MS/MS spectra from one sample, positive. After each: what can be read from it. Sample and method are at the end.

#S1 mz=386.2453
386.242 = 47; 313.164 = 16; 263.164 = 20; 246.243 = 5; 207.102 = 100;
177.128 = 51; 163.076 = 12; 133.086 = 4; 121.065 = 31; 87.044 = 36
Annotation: Formula candidates: C22H32N3O3+ 0.13. By mass alone: 87.044 C4H7O2+. Elutes at 9.8 min.

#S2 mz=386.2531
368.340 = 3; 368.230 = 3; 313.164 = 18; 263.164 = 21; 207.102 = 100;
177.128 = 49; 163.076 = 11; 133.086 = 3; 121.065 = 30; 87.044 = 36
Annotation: [M+NH4]+ of C20H32O6, probably Cc1cc(CCC(=O)OCCOCCOCCO)cc(C(C)(C)C)c1O. Likely class: Benzene and substituted derivatives. Elutes at 9.8 min.
Structure candidates for C20H32O6 [M+NH4]+, most likely first: 0.80 Cc1cc(CCC(=O)OCCOCCOCCO)cc(C(C)(C)C)c1O | 0.20 not listed

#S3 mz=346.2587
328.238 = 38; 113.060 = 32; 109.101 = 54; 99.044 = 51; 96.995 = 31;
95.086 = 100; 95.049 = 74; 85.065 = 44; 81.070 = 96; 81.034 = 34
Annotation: Ion C18H36NO5+, likely [M+NH4]+ of C18H32O5; structure open. Elutes at 9.9 min.

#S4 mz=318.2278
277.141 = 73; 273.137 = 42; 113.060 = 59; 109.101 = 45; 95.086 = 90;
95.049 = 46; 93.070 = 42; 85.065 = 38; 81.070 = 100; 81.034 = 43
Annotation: By mass alone: 109.101 C8H13+, 95.086 C7H11+, 93.070 C7H9+, 81.070 C6H9+. Elutes at 9.9 min.

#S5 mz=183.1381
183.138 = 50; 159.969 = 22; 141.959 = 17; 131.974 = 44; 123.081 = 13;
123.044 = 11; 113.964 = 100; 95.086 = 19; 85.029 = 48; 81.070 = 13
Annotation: Best ion formula, uncertain: C11H19O2+. Some main peaks are unassigned, so the spectrum may be mixed. Elutes at 9.9 min.

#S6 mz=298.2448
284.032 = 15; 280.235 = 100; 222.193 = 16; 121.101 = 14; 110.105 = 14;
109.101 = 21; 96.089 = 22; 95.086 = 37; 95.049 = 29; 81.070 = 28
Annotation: Losses from the precursor: H2O to 280.235. By mass alone: 81.070 C6H9+. Elutes at 10.0 min.

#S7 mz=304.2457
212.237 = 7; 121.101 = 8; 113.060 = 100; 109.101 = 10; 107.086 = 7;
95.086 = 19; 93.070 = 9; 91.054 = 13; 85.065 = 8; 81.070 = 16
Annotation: Formula candidates: C16H34NO4+ 0.22. By mass alone: 95.086 C7H11+, 93.070 C7H9+, 91.054 C7H7+, 81.070 C6H9+. Elutes at 10.0 min.

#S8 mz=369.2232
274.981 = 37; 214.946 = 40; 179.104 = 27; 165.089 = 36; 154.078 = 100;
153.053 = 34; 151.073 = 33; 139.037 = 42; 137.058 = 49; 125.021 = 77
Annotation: No annotation. Elutes at 10.0 min.

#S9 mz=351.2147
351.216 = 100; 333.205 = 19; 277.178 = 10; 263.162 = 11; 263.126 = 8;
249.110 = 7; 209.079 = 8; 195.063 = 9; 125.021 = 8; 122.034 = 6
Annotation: Best ion formula, uncertain: C20H31O5+. This scan alone may not settle the call. Elutes at 10.1 min.

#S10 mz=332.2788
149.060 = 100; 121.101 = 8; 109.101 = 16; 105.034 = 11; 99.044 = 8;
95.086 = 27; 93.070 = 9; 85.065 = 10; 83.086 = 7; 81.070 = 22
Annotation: Ion C18H38NO4+, likely [M+NH4]+ of C18H34O4; structure open. Elutes at 10.2 min.

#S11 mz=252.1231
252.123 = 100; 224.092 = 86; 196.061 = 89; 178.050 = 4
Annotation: [M+H]+ of C13H17NO4, probably CCOC(=O)c1cc(C(=O)OCC)c(C)nc1C. Likely class: Pyridines and derivatives. Elutes at 10.3 min.
Structure candidates for C13H17NO4 [M+H]+, most likely first: 0.73 CCOC(=O)c1cc(C(=O)OCC)c(C)nc1C | 0.08 diethyl 2-ethylpyridine-3,5-dicarboxylate, CCOC(=O)c1cnc(CC)c(C(=O)OCC)c1 | 0.19 not listed

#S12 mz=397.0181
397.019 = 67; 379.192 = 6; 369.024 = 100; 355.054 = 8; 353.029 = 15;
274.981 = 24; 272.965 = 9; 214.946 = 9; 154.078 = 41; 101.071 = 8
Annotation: Losses from the precursor: CO to 369.024, CO2 to 353.029. By mass alone: 101.071 C4H9N2O+. Elutes at 10.3 min.

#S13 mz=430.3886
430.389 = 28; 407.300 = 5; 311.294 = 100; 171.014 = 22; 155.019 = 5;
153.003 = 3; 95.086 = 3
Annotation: Formula candidates: C25H52NO4+ 0.18. Elutes at 10.4 min.

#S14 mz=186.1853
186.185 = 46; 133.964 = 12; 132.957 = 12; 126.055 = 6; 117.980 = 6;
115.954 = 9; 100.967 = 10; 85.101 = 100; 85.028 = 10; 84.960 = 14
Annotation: Best ion formula, uncertain: C11H24NO+. Elutes at 10.4 min.

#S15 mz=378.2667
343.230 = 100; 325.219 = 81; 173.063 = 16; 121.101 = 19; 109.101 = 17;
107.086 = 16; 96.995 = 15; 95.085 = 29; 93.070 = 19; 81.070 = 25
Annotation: Formula candidates: C19H40NO4S+ 0.63. If right, neutral C19H39NO4S, [M+H]+. Losses from the precursor: H2O + NH3 to 343.230. By mass alone: 121.101 C9H13+, 107.086 C8H11+, 93.070 C7H9+, 81.070 C6H9+. Elutes at 10.4 min.

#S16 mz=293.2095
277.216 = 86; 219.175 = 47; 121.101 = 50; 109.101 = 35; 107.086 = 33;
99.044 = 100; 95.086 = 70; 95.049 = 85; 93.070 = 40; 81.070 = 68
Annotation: Ion C18H29O3+, likely [M+H]+ of C18H28O3; structure open. Elutes at 10.4 min.

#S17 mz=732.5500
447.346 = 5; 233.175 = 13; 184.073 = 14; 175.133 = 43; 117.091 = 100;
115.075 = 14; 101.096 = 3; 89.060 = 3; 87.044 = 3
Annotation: [M+NH4]+ of C36H74O13, probably PPG (12), CC(O)COC(C)COC(C)COC(C)COC(C)COC(C)COC(C)COC(C)COC(C)COC(C)COC(C)COC(C)CO. Likely class: Organooxygen compounds. Elutes at 10.5 min.
Structure candidates for C36H74O13 [M+NH4]+, most likely first: 0.88 PPG (12), CC(O)COC(C)COC(C)COC(C)COC(C)COC(C)COC(C)COC(C)COC(C)COC(C)COC(C)COC(C)CO | 0.12 not listed

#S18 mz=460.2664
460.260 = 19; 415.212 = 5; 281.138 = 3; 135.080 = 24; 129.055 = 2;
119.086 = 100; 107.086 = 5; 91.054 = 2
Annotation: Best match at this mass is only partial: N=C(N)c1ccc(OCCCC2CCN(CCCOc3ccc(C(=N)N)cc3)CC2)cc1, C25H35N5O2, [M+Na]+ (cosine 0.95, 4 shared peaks). Formula candidates: C21H38N3O8+ 0.15. By mass alone: 119.086 C9H11+. Elutes at 10.5 min.

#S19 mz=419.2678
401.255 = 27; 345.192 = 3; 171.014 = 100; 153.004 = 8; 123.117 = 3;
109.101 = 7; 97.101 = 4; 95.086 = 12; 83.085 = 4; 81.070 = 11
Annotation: Losses from the precursor: H2O to 401.255. By mass alone: 95.086 C7H11+, 81.070 C6H9+. Elutes at 10.5 min.

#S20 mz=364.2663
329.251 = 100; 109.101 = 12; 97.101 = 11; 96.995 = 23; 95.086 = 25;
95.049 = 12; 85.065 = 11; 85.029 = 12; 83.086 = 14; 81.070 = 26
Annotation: By mass alone: 109.101 C8H13+, 95.086 C7H11+, 85.029 C4H5O2+, 83.086 C6H11+, 81.070 C6H9+. Elutes at 10.6 min.

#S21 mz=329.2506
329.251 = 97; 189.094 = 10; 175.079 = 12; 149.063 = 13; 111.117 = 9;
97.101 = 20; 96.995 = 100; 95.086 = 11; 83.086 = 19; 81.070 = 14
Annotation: By mass alone: 111.117 C8H15+, 97.101 C7H13+, 95.086 C7H11+, 83.086 C6H11+, 81.070 C6H9+. Elutes at 10.6 min.

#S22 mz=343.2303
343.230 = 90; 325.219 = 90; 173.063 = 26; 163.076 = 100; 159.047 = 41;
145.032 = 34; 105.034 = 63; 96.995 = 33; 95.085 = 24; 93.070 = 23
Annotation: Losses from the precursor: H2O to 325.219. By mass alone: 93.070 C7H9+. Elutes at 10.6 min.

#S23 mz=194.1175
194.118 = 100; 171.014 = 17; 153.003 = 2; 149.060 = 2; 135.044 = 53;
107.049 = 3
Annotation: Best ion formula, uncertain: C11H16NO2+. Elutes at 10.7 min.

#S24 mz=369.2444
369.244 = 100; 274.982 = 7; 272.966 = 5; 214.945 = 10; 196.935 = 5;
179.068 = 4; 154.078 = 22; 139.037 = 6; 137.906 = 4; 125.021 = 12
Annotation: No annotation. Elutes at 10.7 min.

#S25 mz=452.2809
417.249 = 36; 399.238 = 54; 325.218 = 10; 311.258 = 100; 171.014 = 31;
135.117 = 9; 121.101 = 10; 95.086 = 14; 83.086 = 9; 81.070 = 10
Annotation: Tentatively the lipid LPE 16:1 (C21H42NO7P, [M+H]+). Elutes at 10.8 min.

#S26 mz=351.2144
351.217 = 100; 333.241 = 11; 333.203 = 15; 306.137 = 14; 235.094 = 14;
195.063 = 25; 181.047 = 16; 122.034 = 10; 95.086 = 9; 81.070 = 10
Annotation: Best ion formula, uncertain: C20H31O5+. This scan alone may not settle the call. Elutes at 10.8 min.

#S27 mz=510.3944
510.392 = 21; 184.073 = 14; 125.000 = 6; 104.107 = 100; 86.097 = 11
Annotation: Probably LPC O-18:0, C26H56NO6P, as [M+H]+. Elutes at 10.9 min.

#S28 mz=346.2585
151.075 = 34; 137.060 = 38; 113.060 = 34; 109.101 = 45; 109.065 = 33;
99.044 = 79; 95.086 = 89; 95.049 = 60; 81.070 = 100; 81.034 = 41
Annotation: Ion C18H36NO5+, likely [M+NH4]+ of C18H32O5; structure open. Elutes at 10.9 min.

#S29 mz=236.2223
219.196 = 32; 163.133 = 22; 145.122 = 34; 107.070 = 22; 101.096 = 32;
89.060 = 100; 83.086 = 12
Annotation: [M+NH4]+ of C12H26O3, probably 1-[2-(2-butoxyethoxy)ethoxy]butane, CCCCOCCOCCOCCCC. Likely class: Organooxygen compounds. Elutes at 11.0 min.
Structure candidates for C12H26O3 [M+NH4]+, most likely first: 0.80 1-[2-(2-butoxyethoxy)ethoxy]butane, CCCCOCCOCCOCCCC | 0.20 not listed

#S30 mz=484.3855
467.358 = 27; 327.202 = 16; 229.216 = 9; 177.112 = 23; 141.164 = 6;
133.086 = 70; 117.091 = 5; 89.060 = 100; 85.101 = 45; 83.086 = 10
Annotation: Tentatively CCCCCCCCCCOCCOCCOCCOCCOCCOCCOCCO or a related isomer (C24H50O8, [M+NH4]+). Likely class: Organooxygen compounds. Elutes at 11.2 min.
Structure candidates for C24H50O8 [M+NH4]+, most likely first: 0.66 CCCCCCCCCCOCCOCCOCCOCCOCCOCCOCCO | 0.34 not listed

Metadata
Sample metadata: a blank or control run
